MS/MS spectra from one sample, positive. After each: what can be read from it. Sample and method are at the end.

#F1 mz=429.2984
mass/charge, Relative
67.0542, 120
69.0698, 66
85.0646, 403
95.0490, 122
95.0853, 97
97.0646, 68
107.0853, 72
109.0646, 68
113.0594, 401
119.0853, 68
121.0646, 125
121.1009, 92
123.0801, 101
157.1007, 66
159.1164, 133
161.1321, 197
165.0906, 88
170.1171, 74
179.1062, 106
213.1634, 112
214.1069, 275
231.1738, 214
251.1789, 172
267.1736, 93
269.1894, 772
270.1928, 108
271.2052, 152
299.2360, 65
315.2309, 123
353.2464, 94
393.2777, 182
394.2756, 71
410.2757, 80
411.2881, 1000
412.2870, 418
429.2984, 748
Ion C27H41O4+, likely [M+H]+ of C27H40O4; structure open. Likely class: Steroids and steroid derivatives. Confidence 0.78. tR 357 s.
Annotated peaks: 67.0542: C5H7+; 69.0698: C5H9+; 85.0646: C5H9O+; 95.0490: C6H7O+; 95.0853: C7H11+; 97.0646: C6H9O+; 107.0853: C8H11+; 109.0646: C7H9O+; 113.0594: C6H9O2+; 119.0853: C9H11+; 121.0646: C8H9O+; 121.1009: C9H13+; 123.0801: C8H11O+; 157.1007: C12H13+; 159.1164: C12H15+; 161.1321: C12H17+; 165.0906: C10H13O2+; 179.1062: C11H15O2+; 213.1634: C16H21+; 231.1738: C16H23O+; 251.1789: C19H23+; 267.1736: C19H23O+; 269.1894: C19H25O+; 271.2052: C19H27O+; 299.2360: C21H31O+; 315.2309: C21H31O2+; 353.2464: C24H33O2+ loss of C3H8O2; 393.2777: C27H37O2+ loss of 2 H2O; 411.2881: C27H39O3+ loss of H2O; 429.2984: C27H41O4+ (precursor)

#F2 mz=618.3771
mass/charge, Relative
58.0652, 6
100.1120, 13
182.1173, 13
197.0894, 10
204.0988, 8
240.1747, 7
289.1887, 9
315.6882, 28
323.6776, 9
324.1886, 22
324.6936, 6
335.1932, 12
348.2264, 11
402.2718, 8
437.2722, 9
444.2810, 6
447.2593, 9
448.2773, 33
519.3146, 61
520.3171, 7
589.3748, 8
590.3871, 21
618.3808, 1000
Small ions: 100.1120 C6H14N+, 58.0652 C3H8N+. No confident formula. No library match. tR 358 s.

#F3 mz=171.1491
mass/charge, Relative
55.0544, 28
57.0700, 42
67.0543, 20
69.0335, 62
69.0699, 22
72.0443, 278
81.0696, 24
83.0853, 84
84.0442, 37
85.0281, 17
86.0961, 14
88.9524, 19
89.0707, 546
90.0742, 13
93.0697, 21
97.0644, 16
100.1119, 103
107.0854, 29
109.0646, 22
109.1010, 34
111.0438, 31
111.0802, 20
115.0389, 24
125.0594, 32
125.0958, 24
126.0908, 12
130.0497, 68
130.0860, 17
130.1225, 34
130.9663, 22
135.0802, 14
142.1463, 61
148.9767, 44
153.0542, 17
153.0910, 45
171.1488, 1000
Ion C9H19N2O+, likely [M+H]+ of C9H18N2O; structure open. This scan alone may not settle the call. Confidence 0.80. tR 359 s.
Annotated peaks: 55.0544: C4H7+; 57.0700: C4H9+; 69.0335: C4H5O+; 69.0699: C5H9+; 72.0443: C3H6NO+ loss of C6H13N; 81.0696: C6H9+ loss of C3H10N2O; 83.0853: C6H11+ loss of C3H8N2O; 84.0442: C4H6NO+ loss of C5H13N; 89.0707: C3H9N2O+ loss of C6H10; 100.1119: C6H14N+ loss of C3H5NO; 107.0854: C8H11+ loss of CH8N2O; 109.1010: C8H13+ loss of CH6N2O; 125.0958: C8H13O+ loss of CH6N2; 130.1225: C7H16NO+ loss of C2H3N; 171.1488: C9H19N2O+ (precursor)

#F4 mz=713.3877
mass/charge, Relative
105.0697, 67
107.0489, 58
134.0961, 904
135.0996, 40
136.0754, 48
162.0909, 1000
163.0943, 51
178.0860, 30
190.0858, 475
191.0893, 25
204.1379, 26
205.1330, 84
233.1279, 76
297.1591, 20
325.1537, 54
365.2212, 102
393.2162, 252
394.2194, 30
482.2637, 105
Tentative composition C41H53N4O7+. Confidence 0.56. tR 360 s.
Annotated peaks: 105.0697: C8H9+; 107.0489: C7H7O+; 134.0961: C9H12N+; 136.0754: C8H10NO+; 162.0909: C10H12NO+; 190.0858: C11H12NO2+; 205.1330: C12H17N2O+; 233.1279: C13H17N2O2+; 325.1537: C19H21N2O3+; 365.2212: C23H29N2O2+; 393.2162: C24H29N2O3+; 482.2637: C27H36N3O5+

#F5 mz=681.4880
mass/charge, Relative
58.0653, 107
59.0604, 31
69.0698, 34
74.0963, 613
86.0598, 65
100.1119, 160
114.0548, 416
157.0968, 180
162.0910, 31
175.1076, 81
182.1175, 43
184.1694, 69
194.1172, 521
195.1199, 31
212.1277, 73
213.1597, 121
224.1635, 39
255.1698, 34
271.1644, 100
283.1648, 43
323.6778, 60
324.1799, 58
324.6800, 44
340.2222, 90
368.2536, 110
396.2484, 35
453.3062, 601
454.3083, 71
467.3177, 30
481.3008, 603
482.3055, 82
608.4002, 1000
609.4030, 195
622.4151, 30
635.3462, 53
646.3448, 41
Tentative composition C35H65N6O7+. Confidence 0.54. tR 360 s.
Annotated peaks: 58.0653: C3H8N+; 74.0963: C4H12N+; 86.0598: C4H8NO+; 100.1119: C6H14N+; 114.0548: C5H8NO2+; 157.0968: C7H13N2O2+; 175.1076: C7H15N2O3+; 182.1175: C10H16NO2+; 184.1694: C11H22NO+; 194.1172: C11H16NO2+; 212.1277: C11H18NO3+; 213.1597: C11H21N2O2+; 271.1644: C13H23N2O4+; 283.1648: C14H23N2O4+; 324.1799: C17H26NO5+; 340.2222: C17H30N3O4+; 368.2536: C19H34N3O4+; 453.3062: C23H41N4O5+; 481.3008: C24H41N4O6+; 608.4002: C31H54N5O7+ loss of C4H11N

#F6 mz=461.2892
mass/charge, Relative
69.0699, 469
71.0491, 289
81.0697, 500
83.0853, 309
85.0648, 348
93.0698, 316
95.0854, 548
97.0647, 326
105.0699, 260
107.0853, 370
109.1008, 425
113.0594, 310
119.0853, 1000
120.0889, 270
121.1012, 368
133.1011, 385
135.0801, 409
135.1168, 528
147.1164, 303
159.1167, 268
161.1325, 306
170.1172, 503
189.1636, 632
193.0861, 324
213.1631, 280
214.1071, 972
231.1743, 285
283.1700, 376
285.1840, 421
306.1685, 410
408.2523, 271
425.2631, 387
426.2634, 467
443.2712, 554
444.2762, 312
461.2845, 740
Small ions: 170.1172 C9H16NO2+, 161.1325 C12H17+, 159.1167 C12H15+, 147.1164 C11H15+, 135.1168 C10H15+, 135.0801 C9H11O+, 133.1011 C10H13+, 121.1012 C9H13+, 119.0853 C9H11+, 113.0594 C6H9O2+, 109.1008 C8H13+, 107.0853 C8H11+, 105.0699 C8H9+, 97.0647 C6H9O+, 95.0854 C7H11+, 93.0698 C7H9+, 85.0648 C5H9O+, 83.0853 C6H11+, 81.0697 C6H9+, 71.0491 C4H7O+, 69.0699 C5H9+. No confident formula. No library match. tR 360 s.

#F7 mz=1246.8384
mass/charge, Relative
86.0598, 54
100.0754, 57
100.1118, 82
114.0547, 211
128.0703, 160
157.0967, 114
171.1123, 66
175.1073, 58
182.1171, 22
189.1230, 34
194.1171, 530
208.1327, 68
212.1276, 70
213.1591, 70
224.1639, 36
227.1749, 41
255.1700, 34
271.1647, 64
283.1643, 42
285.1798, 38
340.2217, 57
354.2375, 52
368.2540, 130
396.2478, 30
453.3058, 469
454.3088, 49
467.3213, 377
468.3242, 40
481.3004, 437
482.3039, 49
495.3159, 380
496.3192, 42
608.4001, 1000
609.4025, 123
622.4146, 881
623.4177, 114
Small ions: 171.1123 C8H15N2O2+, 157.0967 C7H13N2O2+, 128.0703 C6H10NO2+, 114.0547 C5H8NO2+, 100.1118 C6H14N+, 100.0754 C5H10NO+, 86.0598 C4H8NO+. No confident formula. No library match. tR 361 s.

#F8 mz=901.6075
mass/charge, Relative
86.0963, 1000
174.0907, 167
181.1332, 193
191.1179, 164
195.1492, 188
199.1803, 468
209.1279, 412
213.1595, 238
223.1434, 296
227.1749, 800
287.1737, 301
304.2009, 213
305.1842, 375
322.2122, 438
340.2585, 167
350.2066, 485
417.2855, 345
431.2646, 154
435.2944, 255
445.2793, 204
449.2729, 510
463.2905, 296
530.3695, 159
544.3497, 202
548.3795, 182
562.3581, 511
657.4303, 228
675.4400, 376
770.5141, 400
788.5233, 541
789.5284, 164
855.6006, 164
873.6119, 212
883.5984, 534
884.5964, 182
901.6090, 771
Losses from the precursor: H2O to 883.5984, CO to 873.6119, CH2O2 to 855.6006. Small ions: 86.0963 C5H12N+. Commonly read as 86.0963 (leucine or isoleucine immonium), though other structures fit. No confident formula. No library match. tR 361 s.

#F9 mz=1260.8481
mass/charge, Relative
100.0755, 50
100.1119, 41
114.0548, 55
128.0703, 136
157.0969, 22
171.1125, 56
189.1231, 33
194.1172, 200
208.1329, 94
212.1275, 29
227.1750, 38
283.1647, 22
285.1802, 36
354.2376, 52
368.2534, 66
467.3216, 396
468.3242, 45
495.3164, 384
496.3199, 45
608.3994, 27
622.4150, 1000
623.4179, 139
Tentative composition C64H114N11O14+. Some main peaks are unassigned, so the spectrum may be mixed. tR 362 s.

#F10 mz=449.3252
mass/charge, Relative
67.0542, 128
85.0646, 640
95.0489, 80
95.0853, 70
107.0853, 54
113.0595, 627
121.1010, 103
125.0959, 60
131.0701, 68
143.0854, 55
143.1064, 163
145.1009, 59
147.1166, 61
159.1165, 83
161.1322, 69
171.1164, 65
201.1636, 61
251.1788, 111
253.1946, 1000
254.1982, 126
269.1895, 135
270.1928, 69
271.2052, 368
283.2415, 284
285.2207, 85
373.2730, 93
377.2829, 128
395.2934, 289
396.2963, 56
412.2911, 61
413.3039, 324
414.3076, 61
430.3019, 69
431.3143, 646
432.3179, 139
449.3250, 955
Tentative composition C27H45O5+. Confidence 0.59. tR 363 s.
Annotated peaks: 67.0542: C5H7+; 85.0646: C5H9O+; 95.0489: C6H7O+; 95.0853: C7H11+; 107.0853: C8H11+; 113.0595: C6H9O2+; 121.1010: C9H13+; 125.0959: C8H13O+; 131.0701: C6H11O3+; 143.0854: C11H11+; 143.1064: C8H15O2+; 145.1009: C11H13+; 147.1166: C11H15+; 159.1165: C12H15+; 161.1322: C12H17+; 171.1164: C13H15+; 201.1636: C15H21+; 271.2052: C19H27O+; 283.2415: C21H31+; 285.2207: C20H29O+; 373.2730: C24H37O3+ loss of C3H8O2; 377.2829: C27H37O+ loss of H8O4; 395.2934: C27H39O2+ loss of 3 H2O; 413.3039: C27H41O3+ loss of 2 H2O; 431.3143: C27H43O4+ loss of H2O; 449.3250: C27H45O5+ (precursor)

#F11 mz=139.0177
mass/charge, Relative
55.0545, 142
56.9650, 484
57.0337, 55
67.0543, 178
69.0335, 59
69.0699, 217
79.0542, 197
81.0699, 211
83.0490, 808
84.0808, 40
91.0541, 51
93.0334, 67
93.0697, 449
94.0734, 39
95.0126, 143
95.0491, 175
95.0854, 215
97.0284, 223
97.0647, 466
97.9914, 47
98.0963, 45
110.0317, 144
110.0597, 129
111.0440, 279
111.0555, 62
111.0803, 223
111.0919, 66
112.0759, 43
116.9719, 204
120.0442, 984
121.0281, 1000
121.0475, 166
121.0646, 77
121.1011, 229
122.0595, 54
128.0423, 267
Reads as calcium adduct ion (CaC4H7N2O+). This scan alone may not settle the call. Confidence 0.77. tR 364 s.

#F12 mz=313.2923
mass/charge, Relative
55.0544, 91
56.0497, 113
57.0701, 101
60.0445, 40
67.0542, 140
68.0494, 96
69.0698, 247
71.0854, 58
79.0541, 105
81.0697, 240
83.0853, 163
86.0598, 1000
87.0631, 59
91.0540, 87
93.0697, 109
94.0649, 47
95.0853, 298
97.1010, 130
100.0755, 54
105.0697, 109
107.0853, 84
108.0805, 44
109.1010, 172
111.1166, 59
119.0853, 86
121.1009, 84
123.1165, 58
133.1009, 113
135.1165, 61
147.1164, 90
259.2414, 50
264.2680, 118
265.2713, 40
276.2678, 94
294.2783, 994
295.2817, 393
Tentative composition C19H38NO2+. What was isolated is the M+1 isotope of that ion. Confidence 0.83. tR 365 s.

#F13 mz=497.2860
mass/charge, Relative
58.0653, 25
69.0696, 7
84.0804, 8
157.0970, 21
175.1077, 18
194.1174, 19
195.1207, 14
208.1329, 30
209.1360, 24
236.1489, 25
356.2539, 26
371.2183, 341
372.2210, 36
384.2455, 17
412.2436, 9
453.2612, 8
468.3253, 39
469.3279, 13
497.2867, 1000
Tentative composition C28H42NaO6+. Confidence 0.51. tR 368 s.
Annotated peaks: 371.2183: C21H32NaO4+; 497.2867: C28H42NaO6+ (precursor)

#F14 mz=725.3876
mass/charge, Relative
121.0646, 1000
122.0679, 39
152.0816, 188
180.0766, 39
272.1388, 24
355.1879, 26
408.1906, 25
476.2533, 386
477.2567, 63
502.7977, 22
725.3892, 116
Tentative composition C42H53N4O7+. Another ion of the same compound would help confirm this. Confidence 0.58. tR 368 s.
Annotated peaks: 121.0646: C8H9O+; 152.0816: C7H10N3O+; 476.2533: C28H34N3O4+; 725.3892: C42H53N4O7+ (precursor)

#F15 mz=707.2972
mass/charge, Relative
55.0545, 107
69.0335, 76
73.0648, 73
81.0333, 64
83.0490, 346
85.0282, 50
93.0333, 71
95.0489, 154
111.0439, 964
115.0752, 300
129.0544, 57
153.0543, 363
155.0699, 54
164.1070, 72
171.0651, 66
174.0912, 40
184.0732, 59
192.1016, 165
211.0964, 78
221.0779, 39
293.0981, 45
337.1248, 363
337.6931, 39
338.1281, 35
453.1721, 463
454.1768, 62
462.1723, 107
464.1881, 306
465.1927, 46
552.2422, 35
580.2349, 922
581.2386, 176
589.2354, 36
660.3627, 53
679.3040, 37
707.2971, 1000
Small ions: 171.0651 C8H11O4+, 164.1070 C10H14NO+, 155.0699 C8H11O3+, 153.0543 C8H9O3+, 129.0544 C6H9O3+, 115.0752 C6H11O2+, 111.0439 C6H7O2+, 95.0489 C6H7O+, 93.0333 C6H5O+, 85.0282 C4H5O2+, 83.0490 C5H7O+, 81.0333 C5H5O+, 73.0648 C4H9O+, 69.0335 C4H5O+, 55.0545 C4H7+. No confident formula. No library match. tR 369 s.

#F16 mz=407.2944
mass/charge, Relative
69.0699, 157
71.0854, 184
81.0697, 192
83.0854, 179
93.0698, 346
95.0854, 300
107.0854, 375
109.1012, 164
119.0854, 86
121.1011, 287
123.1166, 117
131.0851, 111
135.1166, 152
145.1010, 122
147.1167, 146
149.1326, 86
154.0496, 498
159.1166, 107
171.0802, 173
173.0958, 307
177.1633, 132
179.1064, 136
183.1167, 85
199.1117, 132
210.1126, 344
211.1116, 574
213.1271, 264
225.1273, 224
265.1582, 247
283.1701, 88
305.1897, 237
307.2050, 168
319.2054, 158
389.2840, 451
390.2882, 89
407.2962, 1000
Losses from the precursor: H2O to 389.2840. Small ions: 159.1166 C12H15+, 154.0496 C7H8NO3+, 149.1326 C11H17+, 147.1167 C11H15+, 145.1010 C11H13+, 135.1166 C10H15+, 131.0851 C10H11+, 123.1166 C9H15+, 121.1011 C9H13+, 119.0854 C9H11+, 109.1012 C8H13+, 107.0854 C8H11+, 95.0854 C7H11+, 93.0698 C7H9+, 83.0854 C6H11+, 81.0697 C6H9+, 71.0854 C5H11+, 69.0699 C5H9+. No confident formula. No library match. tR 370 s.

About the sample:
Organism or sample type: Alternaria
Acquired on: Q Exactive
Run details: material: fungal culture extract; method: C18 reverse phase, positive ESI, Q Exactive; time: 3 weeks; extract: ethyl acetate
Study: Chemical and Genetic Fungal Diversity
